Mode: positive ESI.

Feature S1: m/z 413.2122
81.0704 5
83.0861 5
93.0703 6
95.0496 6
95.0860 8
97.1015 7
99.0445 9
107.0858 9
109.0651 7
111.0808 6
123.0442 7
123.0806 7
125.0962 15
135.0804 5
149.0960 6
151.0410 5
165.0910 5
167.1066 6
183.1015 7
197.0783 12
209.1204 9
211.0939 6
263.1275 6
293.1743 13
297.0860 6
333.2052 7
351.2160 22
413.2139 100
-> Low-mass fragments fit 125.0962 C8H13O+, 123.0806 C8H11O+, 123.0442 C7H7O2+, 111.0808 C7H11O+, 109.0651 C7H9O+, 107.0858 C8H11+, 99.0445 C5H7O2+, 97.1015 C7H13+, 95.0860 C7H11+, 95.0496 C6H7O+, 93.0703 C7H9+, 83.0861 C6H11+, 81.0704 C6H9+. Retention time: 213 s.

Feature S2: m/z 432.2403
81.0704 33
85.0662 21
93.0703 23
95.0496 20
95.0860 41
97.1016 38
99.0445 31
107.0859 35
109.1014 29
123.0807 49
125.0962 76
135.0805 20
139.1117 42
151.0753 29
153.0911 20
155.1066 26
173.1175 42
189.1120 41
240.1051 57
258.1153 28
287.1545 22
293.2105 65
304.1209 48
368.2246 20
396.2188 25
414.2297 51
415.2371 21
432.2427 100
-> Likely formula C21H37NO6S ([M+H]+, ion C21H38NO6S+). Retention time: 207 s.
Peaks:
432.2427 C21H38NO6S+ (precursor)
415.2371 C21H37NO5S+•
414.2297 C21H36NO5S+ (H2O lost)
396.2188 C21H34NO4S+ (2 H2O lost)
368.2246 C20H34NO3S+ (CH2O2 + H2O lost)
304.1209 C13H22NO5S+
293.2105 C18H29O3+
258.1153 C12H20NO3S+
240.1051 C12H18NO2S+
189.1120 C9H17O4+
173.1175 C9H17O3+
155.1066 C9H15O2+
153.0911 C9H13O2+
151.0753 C9H11O2+
139.1117 C9H15O+
135.0805 C9H11O+
125.0962 C8H13O+
123.0807 C8H11O+
109.1014 C8H13+
107.0859 C8H11+
99.0445 C5H7O2+
97.1016 C7H13+
95.0860 C7H11+
95.0496 C6H7O+
93.0703 C7H9+
81.0704 C6H9+

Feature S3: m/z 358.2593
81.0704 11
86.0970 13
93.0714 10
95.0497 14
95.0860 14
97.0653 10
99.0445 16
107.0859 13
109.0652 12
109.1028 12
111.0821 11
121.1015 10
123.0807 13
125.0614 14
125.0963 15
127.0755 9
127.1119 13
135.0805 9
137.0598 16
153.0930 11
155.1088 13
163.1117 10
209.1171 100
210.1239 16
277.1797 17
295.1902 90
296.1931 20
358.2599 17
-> Likely formula C19H32O5 ([M+NH4]+, ion C19H36NO5+). This scan alone may not settle the call. Retention time: 208 s.
Peaks:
358.2599 C19H36NO5+ (precursor)
295.1902 C17H27O4+ (C2H9NO lost)
277.1797 C17H25O3+ (C2H11NO2 lost)
163.1117 C11H15O+
137.0598 C8H9O2+
135.0805 C9H11O+
127.1119 C8H15O+
127.0755 C7H11O2+
125.0963 C8H13O+
123.0807 C8H11O+
121.1015 C9H13+
109.0652 C7H9O+
107.0859 C8H11+
99.0445 C5H7O2+
97.0653 C6H9O+
95.0860 C7H11+
95.0497 C6H7O+
81.0704 C6H9+

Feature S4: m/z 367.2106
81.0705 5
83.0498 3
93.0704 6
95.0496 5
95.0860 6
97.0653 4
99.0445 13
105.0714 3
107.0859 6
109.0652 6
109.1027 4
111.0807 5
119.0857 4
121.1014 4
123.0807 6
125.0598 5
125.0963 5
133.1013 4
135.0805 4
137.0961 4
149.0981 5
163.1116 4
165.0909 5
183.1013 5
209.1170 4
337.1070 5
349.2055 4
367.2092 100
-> Low-mass fragments fit 135.0805 C9H11O+, 133.1013 C10H13+, 125.0963 C8H13O+, 125.0598 C7H9O2+, 123.0807 C8H11O+, 121.1014 C9H13+, 119.0857 C9H11+, 111.0807 C7H11O+, 109.0652 C7H9O+, 107.0859 C8H11+, 99.0445 C5H7O2+, 97.0653 C6H9O+, 95.0860 C7H11+, 95.0496 C6H7O+, 93.0704 C7H9+, 83.0498 C5H7O+, 81.0705 C6H9+. Retention time: 211 s.

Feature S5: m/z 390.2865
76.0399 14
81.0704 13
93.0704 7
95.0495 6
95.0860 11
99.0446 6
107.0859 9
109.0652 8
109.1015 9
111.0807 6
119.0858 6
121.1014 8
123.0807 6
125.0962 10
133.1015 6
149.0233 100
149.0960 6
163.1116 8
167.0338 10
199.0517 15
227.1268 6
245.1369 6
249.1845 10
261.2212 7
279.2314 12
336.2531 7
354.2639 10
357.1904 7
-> Likely formula C20H39NO6 ([M+H]+, ion C20H40NO6+). This scan alone may not settle the call. Retention time: 211 s.
Peaks:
354.2639 C20H36NO4+ (2 H2O lost)
336.2531 C20H34NO3+ (3 H2O lost)
279.2314 C18H31O2+
261.2212 C18H29O+
167.0338 C8H7O4+
163.1116 C11H15O+
149.0960 C10H13O+
149.0233 C8H5O3+
133.1015 C10H13+
125.0962 C8H13O+
123.0807 C8H11O+
121.1014 C9H13+
119.0858 C9H11+
111.0807 C7H11O+
109.1015 C8H13+
109.0652 C7H9O+
107.0859 C8H11+
99.0446 C5H7O2+
95.0860 C7H11+
95.0495 C6H7O+
93.0704 C7H9+
81.0704 C6H9+
76.0399 C2H6NO2+
Ranked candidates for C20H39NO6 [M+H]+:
O=C(O)CNC(=O)CCCCCCCC(O)C(O)CCCCCCCCO (in silico): 10%
not listed: 90%

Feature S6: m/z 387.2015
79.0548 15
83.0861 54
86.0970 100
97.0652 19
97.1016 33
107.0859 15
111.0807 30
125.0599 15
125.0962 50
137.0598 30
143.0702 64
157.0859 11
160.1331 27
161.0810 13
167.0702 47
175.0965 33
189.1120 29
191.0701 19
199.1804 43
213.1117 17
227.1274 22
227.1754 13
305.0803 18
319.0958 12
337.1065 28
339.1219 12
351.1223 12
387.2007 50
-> Low-mass fragments fit 125.0962 C8H13O+, 125.0599 C7H9O2+, 111.0807 C7H11O+, 107.0859 C8H11+, 97.1016 C7H13+, 97.0652 C6H9O+, 86.0970 C5H12N+, 83.0861 C6H11+, 79.0548 C6H7+. Often a marker: 86.0970 (leucine or isoleucine immonium); isomers are possible. Retention time: 213 s.

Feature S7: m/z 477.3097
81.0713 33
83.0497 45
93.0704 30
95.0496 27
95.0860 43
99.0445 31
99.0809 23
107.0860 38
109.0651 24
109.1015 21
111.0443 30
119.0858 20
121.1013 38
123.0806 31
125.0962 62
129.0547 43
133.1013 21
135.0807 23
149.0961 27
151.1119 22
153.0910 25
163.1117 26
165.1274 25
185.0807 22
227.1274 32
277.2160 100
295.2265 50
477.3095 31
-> Low-mass fragments fit 151.1119 C10H15O+, 135.0807 C9H11O+, 133.1013 C10H13+, 129.0547 C6H9O3+, 125.0962 C8H13O+, 123.0806 C8H11O+, 121.1013 C9H13+, 119.0858 C9H11+, 111.0443 C6H7O2+, 109.1015 C8H13+, 109.0651 C7H9O+, 107.0860 C8H11+, 99.0809 C6H11O+, 99.0445 C5H7O2+, 95.0860 C7H11+, 95.0496 C6H7O+, 93.0704 C7H9+, 83.0497 C5H7O+. Retention time: 209 s.

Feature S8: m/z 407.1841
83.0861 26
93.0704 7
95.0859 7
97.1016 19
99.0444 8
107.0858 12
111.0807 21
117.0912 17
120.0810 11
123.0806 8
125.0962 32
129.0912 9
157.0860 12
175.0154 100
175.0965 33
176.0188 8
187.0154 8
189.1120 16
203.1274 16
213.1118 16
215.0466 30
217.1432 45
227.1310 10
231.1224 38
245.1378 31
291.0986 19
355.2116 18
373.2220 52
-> Low-mass fragments fit 129.0912 C7H13O2+, 125.0962 C8H13O+, 123.0806 C8H11O+, 120.0810 C8H10N+, 117.0912 C6H13O2+, 111.0807 C7H11O+, 107.0858 C8H11+, 99.0444 C5H7O2+, 97.1016 C7H13+, 95.0859 C7H11+, 93.0704 C7H9+, 83.0861 C6H11+. Retention time: 213 s.

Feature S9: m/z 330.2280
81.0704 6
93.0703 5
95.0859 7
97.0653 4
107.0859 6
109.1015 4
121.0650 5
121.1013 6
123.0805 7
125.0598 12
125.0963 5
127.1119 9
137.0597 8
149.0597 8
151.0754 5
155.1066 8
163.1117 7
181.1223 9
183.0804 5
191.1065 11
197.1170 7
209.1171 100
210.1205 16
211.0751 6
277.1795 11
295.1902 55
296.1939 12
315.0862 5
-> Likely formula C17H28O5 ([M+NH4]+, ion C17H32NO5+). Some main peaks are unassigned, so the spectrum may be mixed. Retention time: 207 s.

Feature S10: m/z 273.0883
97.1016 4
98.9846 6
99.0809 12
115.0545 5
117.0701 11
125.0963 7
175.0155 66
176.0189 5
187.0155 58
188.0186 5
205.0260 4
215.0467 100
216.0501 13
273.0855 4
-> Tentative composition C12H18O5P+. Retention time: 213 s.
Peaks:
215.0467 C9H12O4P+ (C3H6O lost)
205.0260 C7H10O5P+ (C5H8 lost)
187.0155 C7H8O4P+ (C5H10O lost)
175.0155 C6H8O4P+ (C6H10O lost)
125.0963 C8H13O+
117.0701 C9H9+
115.0545 C9H7+
99.0809 C6H11O+
98.9846 H4O4P+
97.1016 C7H13+

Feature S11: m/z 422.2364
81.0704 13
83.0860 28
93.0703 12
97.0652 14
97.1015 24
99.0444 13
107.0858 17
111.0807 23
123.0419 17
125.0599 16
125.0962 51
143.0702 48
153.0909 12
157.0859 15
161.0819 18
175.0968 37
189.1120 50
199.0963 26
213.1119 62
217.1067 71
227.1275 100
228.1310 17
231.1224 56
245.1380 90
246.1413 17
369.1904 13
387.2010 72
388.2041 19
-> Tentative composition C19H36NO9+. Retention time: 213 s.
Peaks:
387.2010 C19H31O8+ (H2O + NH3 lost)
369.1904 C19H29O7+ (2 H2O + NH3 lost)
245.1380 C12H21O5+
231.1224 C11H19O5+
227.1275 C12H19O4+
217.1067 C10H17O5+
213.1119 C11H17O4+
199.0963 C10H15O4+
189.1120 C9H17O4+
175.0968 C8H15O4+
161.0819 C7H13O4+
157.0859 C8H13O3+
153.0909 C9H13O2+
143.0702 C7H11O3+
125.0962 C8H13O+
125.0599 C7H9O2+
111.0807 C7H11O+
107.0858 C8H11+
99.0444 C5H7O2+
97.1015 C7H13+
97.0652 C6H9O+
93.0703 C7H9+
83.0860 C6H11+
81.0704 C6H9+

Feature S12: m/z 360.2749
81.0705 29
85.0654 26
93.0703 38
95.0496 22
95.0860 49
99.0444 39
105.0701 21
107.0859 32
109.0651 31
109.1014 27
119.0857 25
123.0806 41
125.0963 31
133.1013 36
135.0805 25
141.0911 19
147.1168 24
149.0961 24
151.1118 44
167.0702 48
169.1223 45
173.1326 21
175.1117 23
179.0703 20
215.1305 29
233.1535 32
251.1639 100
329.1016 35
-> Tentative composition C19H38NO5+. Another ion of the same compound would help confirm this. Retention time: 211 s.
Peaks:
179.0703 C10H11O3+
175.1117 C12H15O+
173.1326 C13H17+
169.1223 C10H17O2+
167.0702 C9H11O3+
151.1118 C10H15O+
149.0961 C10H13O+
147.1168 C11H15+
141.0911 C8H13O2+
135.0805 C9H11O+
133.1013 C10H13+
125.0963 C8H13O+
123.0806 C8H11O+
119.0857 C9H11+
109.1014 C8H13+
109.0651 C7H9O+
107.0859 C8H11+
105.0701 C8H9+
99.0444 C5H7O2+
95.0860 C7H11+
95.0496 C6H7O+
93.0703 C7H9+
85.0654 C5H9O+
81.0705 C6H9+

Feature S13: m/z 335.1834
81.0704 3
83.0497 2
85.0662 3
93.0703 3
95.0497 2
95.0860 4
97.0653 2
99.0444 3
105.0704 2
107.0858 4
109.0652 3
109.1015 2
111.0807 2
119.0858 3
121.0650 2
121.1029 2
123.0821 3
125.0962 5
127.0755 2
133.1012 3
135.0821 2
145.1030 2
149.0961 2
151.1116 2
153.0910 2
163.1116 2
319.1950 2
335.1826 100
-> Likely formula C17H28O5 ([M+Na]+, ion C17H28NaO5+). This scan alone may not settle the call. Retention time: 208 s.
Peaks:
335.1826 C17H28NaO5+ (precursor)
163.1116 C11H15O+
153.0910 C9H13O2+
151.1116 C10H15O+
149.0961 C10H13O+
133.1012 C10H13+
127.0755 C7H11O2+
125.0962 C8H13O+
121.0650 C8H9O+
119.0858 C9H11+
111.0807 C7H11O+
109.1015 C8H13+
109.0652 C7H9O+
107.0858 C8H11+
105.0704 C8H9+
99.0444 C5H7O2+
97.0653 C6H9O+
95.0860 C7H11+
95.0497 C6H7O+
93.0703 C7H9+
83.0497 C5H7O+
81.0704 C6H9+

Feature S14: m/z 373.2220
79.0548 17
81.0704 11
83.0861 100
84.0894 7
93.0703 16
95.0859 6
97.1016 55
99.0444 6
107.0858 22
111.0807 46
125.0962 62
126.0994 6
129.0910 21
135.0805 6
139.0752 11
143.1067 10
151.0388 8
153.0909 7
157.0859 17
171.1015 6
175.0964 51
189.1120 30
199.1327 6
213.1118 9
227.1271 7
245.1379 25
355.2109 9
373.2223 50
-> Tentative composition C19H33O7+. This scan alone may not settle the call. Retention time: 214 s.
Peaks:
373.2223 C19H33O7+ (precursor)
355.2109 C19H31O6+ (H2O lost)
245.1379 C12H21O5+
227.1271 C12H19O4+
213.1118 C11H17O4+
199.1327 C11H19O3+
189.1120 C9H17O4+
175.0964 C8H15O4+
171.1015 C9H15O3+
157.0859 C8H13O3+
153.0909 C9H13O2+
151.0388 C8H7O3+
143.1067 C8H15O2+
139.0752 C8H11O2+
135.0805 C9H11O+
129.0910 C7H13O2+
125.0962 C8H13O+
111.0807 C7H11O+
107.0858 C8H11+
99.0444 C5H7O2+
97.1016 C7H13+
95.0859 C7H11+
93.0703 C7H9+
83.0861 C6H11+
81.0704 C6H9+
79.0548 C6H7+

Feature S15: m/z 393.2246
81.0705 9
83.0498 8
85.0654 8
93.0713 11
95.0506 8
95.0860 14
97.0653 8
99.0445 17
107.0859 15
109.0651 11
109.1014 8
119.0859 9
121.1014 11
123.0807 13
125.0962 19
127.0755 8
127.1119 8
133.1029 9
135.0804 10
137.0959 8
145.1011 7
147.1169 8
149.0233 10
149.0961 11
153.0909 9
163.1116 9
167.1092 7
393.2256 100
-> Tentative composition C22H33O6+. This scan alone may not settle the call. Retention time: 207 s.
Peaks:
393.2256 C22H33O6+ (precursor)
163.1116 C11H15O+
153.0909 C9H13O2+
149.0961 C10H13O+
149.0233 C8H5O3+
147.1169 C11H15+
145.1011 C11H13+
137.0959 C9H13O+
135.0804 C9H11O+
127.1119 C8H15O+
127.0755 C7H11O2+
125.0962 C8H13O+
123.0807 C8H11O+
121.1014 C9H13+
119.0859 C9H11+
109.1014 C8H13+
109.0651 C7H9O+
107.0859 C8H11+
99.0445 C5H7O2+
97.0653 C6H9O+
95.0860 C7H11+
85.0654 C5H9O+
83.0498 C5H7O+
81.0705 C6H9+

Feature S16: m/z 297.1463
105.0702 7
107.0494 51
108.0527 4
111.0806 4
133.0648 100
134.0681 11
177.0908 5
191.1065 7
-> Ranked ion formulas (unconfirmed): C12H26O6P+ (score 0.65, explains 86%). If right, neutral C12H25O6P, [M+H]+. If C12H26O6P+: fragment formulas: 191.1065 C12H15O2+, 177.0908 C11H13O2+, 133.0648 C9H9O+, 111.0806 C7H11O+, 107.0494 C7H7O+, 105.0702 C8H9+. Retention time: 204 s.

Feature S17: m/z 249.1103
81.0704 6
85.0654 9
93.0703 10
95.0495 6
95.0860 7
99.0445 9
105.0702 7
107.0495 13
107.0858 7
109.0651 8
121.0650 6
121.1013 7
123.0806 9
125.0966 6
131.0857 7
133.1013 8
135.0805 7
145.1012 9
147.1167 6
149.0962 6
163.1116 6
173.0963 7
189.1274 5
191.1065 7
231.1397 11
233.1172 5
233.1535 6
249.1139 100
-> Low-mass fragments fit 147.1167 C11H15+, 145.1012 C11H13+, 135.0805 C9H11O+, 133.1013 C10H13+, 131.0857 C10H11+, 125.0966 C8H13O+, 123.0806 C8H11O+, 121.1013 C9H13+, 121.0650 C8H9O+, 109.0651 C7H9O+, 107.0858 C8H11+, 107.0495 C7H7O+, 105.0702 C8H9+, 99.0445 C5H7O2+, 95.0860 C7H11+, 95.0495 C6H7O+, 93.0703 C7H9+, 85.0654 C5H9O+, 81.0704 C6H9+. Retention time: 204 s.

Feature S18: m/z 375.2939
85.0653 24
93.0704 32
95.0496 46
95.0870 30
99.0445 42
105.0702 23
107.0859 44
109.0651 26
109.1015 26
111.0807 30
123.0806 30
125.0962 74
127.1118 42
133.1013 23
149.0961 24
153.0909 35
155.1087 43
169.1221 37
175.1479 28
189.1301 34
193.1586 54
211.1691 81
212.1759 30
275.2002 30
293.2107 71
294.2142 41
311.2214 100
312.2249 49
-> Low-mass fragments fit 133.1013 C10H13+, 127.1118 C8H15O+, 125.0962 C8H13O+, 123.0806 C8H11O+, 111.0807 C7H11O+, 109.1015 C8H13+, 109.0651 C7H9O+, 107.0859 C8H11+, 105.0702 C8H9+, 99.0445 C5H7O2+, 95.0496 C6H7O+, 93.0704 C7H9+, 85.0653 C5H9O+. Retention time: 206 s.

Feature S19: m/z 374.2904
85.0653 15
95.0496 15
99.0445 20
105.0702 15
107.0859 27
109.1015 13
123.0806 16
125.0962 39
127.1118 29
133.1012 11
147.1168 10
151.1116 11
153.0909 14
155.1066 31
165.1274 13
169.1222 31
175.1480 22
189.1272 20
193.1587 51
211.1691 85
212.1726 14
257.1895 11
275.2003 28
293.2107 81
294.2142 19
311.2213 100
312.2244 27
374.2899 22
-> Tentative composition C20H40NO5+. This scan alone may not settle the call. Retention time: 206 s.
Peaks:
374.2899 C20H40NO5+ (precursor)
311.2213 C18H31O4+ (C2H9NO lost)
293.2107 C18H29O3+ (C2H11NO2 lost)
275.2003 C18H27O2+ (C2H13NO3 lost)
257.1895 C18H25O+
211.1691 C13H23O2+
193.1587 C13H21O+
189.1272 C13H17O+
175.1480 C13H19+
169.1222 C10H17O2+
165.1274 C11H17O+
155.1066 C9H15O2+
153.0909 C9H13O2+
151.1116 C10H15O+
147.1168 C11H15+
133.1012 C10H13+
127.1118 C8H15O+
125.0962 C8H13O+
123.0806 C8H11O+
109.1015 C8H13+
107.0859 C8H11+
105.0702 C8H9+
99.0445 C5H7O2+
95.0496 C6H7O+
85.0653 C5H9O+

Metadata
Listed for the study as a whole: Homo sapiens, environmental samples
Acquired on: Orbitrap (Q-Exactive)
Study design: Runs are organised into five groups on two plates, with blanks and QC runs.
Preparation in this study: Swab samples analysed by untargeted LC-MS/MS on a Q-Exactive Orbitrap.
Material: swab
